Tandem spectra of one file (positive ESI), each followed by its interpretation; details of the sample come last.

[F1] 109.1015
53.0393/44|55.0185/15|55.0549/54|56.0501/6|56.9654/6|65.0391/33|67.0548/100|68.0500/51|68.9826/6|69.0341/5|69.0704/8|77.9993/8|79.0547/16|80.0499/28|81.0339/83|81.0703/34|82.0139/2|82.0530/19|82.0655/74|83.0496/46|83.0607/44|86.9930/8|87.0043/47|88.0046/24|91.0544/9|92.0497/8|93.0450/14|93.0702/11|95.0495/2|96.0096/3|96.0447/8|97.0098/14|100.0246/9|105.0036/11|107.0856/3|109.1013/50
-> The ion is C8H13+. This scan alone may not settle the call. Some main peaks are unassigned, so the spectrum may be mixed. Elutes at 0.2 min.

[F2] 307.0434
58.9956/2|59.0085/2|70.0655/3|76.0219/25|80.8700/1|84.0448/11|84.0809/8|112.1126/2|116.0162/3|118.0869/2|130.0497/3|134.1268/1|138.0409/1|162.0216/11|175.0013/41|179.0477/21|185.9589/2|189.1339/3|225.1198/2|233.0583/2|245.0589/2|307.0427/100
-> Likely Inosine, O=c1nc[nH]c2c1ncn2C1OC(CO)C(O)C1O (C10H12N4O5, [M+K]+). Another ion of the same compound would help confirm this. Elutes at 0.3 min.
Peaks: 307.0427: C10H12KN4O5+ precursor | 179.0477: C8H12KO2+ | 130.0497: C5H8NO3+ | 84.0809: C5H10N+ | 84.0448: C4H6NO+ | 70.0655: C4H8N+

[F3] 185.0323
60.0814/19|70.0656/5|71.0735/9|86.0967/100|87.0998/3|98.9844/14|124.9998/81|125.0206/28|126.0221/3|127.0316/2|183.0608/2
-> The ion is C5H10KN2O3+. Another ion of the same compound would help confirm this. Elutes at 0.3 min.

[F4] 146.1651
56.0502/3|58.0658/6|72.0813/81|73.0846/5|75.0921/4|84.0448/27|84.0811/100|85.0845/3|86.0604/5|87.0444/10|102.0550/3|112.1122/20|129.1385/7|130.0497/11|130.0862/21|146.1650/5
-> The ion is C7H20N3+. Some main peaks are unassigned, so the spectrum may be mixed. Elutes at 0.3 min.

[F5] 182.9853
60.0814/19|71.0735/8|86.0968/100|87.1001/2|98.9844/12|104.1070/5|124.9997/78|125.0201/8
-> Likely iron adduct ion: FeC5H7N2O2+. This scan alone may not settle the call. Elutes at 0.2 min.

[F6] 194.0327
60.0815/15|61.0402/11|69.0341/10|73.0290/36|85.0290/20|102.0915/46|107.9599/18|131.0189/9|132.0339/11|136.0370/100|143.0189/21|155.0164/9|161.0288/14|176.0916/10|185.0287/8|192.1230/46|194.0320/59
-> Tentative composition C6H9KN3O2+. Another ion of the same compound would help confirm this. Elutes at 0.3 min.

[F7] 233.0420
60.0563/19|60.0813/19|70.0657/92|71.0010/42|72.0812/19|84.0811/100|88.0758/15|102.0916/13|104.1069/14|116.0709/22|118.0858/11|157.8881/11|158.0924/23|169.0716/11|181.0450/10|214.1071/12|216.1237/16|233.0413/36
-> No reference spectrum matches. No formula scored well. By mass alone: 116.0709 C5H10NO2+, 88.0758 C4H10NO+, 84.0811 C5H10N+, 72.0812 C4H10N+. Possible markers: 84.0811 (lysine or pipecolate immonium). Elutes at 0.3 min.

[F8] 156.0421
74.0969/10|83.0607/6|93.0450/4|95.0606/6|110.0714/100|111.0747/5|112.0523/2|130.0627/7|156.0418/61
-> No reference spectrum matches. No formula scored well. Elutes at 0.2 min.

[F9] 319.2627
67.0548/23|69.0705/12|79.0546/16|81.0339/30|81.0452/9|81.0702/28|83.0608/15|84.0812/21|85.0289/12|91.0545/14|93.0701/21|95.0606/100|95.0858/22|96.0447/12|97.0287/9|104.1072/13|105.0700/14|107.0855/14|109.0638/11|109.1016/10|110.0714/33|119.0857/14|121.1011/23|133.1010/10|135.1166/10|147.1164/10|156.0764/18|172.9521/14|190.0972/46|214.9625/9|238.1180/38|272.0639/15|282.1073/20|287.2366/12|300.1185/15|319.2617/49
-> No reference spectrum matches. No formula scored well. Mass differences fit CH4O to 287.2366. By mass alone: 147.1164 C11H15+, 135.1166 C10H15+, 133.1010 C10H13+, 121.1011 C9H13+, 119.0857 C9H11+, 110.0714 C5H8N3+, 109.1016 C8H13+, 107.0855 C8H11+, 105.0700 C8H9+, 104.1072 C5H14NO+, 97.0287 C5H5O2+, 96.0447 C5H6NO+, 95.0858 C7H11+, 95.0606 C5H7N2+, 93.0701 C7H9+, 91.0545 C7H7+, 85.0289 C4H5O2+, 84.0812 C5H10N+, 83.0608 C4H7N2+, 81.0702 C6H9+, 81.0452 C4H5N2+, 81.0339 C5H5O+, 79.0546 C6H7+, 69.0705 C5H9+, 67.0548 C5H7+. Possible markers: 110.0714 (histidine immonium), 84.0812 (lysine or pipecolate immonium). Elutes at 0.2 min.

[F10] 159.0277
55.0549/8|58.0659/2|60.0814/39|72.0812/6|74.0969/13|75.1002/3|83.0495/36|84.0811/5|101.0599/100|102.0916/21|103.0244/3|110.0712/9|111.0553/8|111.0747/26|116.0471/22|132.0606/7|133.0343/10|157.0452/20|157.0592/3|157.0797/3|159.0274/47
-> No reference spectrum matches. No formula scored well. By mass alone: 83.0495 C5H7O+, 55.0549 C4H7+. Elutes at 0.3 min.

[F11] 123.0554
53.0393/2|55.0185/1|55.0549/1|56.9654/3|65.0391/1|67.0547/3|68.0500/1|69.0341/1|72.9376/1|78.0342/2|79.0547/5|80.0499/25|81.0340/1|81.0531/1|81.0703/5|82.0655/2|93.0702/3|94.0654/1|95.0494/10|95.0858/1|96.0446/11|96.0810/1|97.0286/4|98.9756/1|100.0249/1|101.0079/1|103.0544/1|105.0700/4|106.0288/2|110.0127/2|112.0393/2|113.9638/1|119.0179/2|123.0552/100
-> [M+H]+ of C6H6N2O; a weak lead is Nicotinamide, NC(=O)c1cccnc1 or something close to it. Likely class: Pyridines and derivatives. Elutes at 0.2 min.
Chance of each structure for C6H6N2O [M+H]+: Nicotinamide, NC(=O)c1cccnc1, p=43% | other, p=57%
Peaks: 123.0552: C6H7N2O+ precursor | 106.0288: C6H4NO+ (loss of NH3) | 96.0446: C5H6NO+ (loss of HCN) | 81.0340: C5H5O+ (loss of CH2N2) | 80.0499: C5H6N+ (loss of HNCO) | 78.0342: C5H4N+ (loss of CH3NO) | 68.0500: C4H6N+ (loss of C2HNO) | 67.0547: C5H7+ (loss of CN2O) | 55.0549: C4H7+ (loss of C2N2O) | 55.0185: C3H3O+ (loss of C3H4N2) | 53.0393: C4H5+ (loss of C2H2N2O)

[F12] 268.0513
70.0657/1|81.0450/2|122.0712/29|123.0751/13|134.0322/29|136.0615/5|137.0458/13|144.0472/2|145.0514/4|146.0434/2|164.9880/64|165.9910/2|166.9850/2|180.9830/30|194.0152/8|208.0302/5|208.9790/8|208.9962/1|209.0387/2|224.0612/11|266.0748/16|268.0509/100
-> Likely Ergothioneine, C[N+](C)(C)C(Cc1cnc([S-])[nH]1)C(=O)O (C9H15N3O2S, [M+K]+). Likely class: Carboxylic acids and derivatives. Another ion of the same compound would help confirm this. Elutes at 0.3 min.
Peaks: 268.0509: C9H15KN3O2S+ precursor | 224.0612: C8H15KN3S+ (loss of CO2) | 208.9790: C6H6KN2O2S+ from *C(Cc1cnc([S-])[nH]1)C(=O)O | 208.0302: C7H11KN3S+ (loss of C2H4O2) | 194.0152: C6H9KN3S+ (loss of C3H6O2) | 180.9830: C5H6KN2OS+ (loss of C4H9NO) | 164.9880: C5H6KN2S+ | 122.0712: C6H8N3+

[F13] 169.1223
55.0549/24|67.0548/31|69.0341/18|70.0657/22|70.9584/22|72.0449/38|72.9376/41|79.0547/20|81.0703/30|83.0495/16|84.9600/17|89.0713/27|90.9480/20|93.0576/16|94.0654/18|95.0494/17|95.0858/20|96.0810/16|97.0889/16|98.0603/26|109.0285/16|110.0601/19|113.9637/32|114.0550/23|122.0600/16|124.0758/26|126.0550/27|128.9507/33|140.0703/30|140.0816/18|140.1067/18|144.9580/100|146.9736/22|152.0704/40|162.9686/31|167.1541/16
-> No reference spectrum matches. No formula scored well. By mass alone: 140.0816 C6H10N3O+, 98.0603 C5H8NO+, 96.0810 C6H10N+, 95.0858 C7H11+, 95.0494 C6H7O+, 94.0654 C6H8N+, 83.0495 C5H7O+, 81.0703 C6H9+, 79.0547 C6H7+, 69.0341 C4H5O+, 67.0548 C5H7+, 55.0549 C4H7+. Elutes at 0.2 min.

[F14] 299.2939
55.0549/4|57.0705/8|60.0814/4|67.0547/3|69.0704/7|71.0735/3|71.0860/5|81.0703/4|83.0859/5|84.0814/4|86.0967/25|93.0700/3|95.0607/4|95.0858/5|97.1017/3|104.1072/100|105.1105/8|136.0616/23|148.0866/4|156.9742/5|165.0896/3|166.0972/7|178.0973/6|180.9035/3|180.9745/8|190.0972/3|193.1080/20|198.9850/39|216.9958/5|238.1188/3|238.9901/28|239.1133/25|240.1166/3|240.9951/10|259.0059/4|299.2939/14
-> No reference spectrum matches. No formula scored well. By mass alone: 86.0967 C5H12N+, 83.0859 C6H11+, 69.0704 C5H9+, 57.0705 C4H9+. Possible markers: 86.0967 (leucine or isoleucine immonium). Elutes at 0.2 min.

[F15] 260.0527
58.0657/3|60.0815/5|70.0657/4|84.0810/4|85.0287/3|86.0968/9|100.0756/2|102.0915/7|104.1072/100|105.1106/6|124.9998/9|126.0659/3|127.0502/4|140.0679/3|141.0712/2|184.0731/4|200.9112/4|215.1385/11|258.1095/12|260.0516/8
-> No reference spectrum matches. Ranked ion formulas (unconfirmed): C6H15NO8P+, score 0.34. By mass alone: 104.1072 C5H14NO+, 60.0815 C3H10N+. Possible markers: 104.1072 (choline). Elutes at 0.3 min.

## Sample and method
Species: Mus musculus
Acquired on: Q Exactive Plus
Health: healthy
Material: liver
Method: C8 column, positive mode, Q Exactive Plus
Treatment: uninfected, no treatment
Time: 17 days after infection
Strain: C3H/HeJ
Study: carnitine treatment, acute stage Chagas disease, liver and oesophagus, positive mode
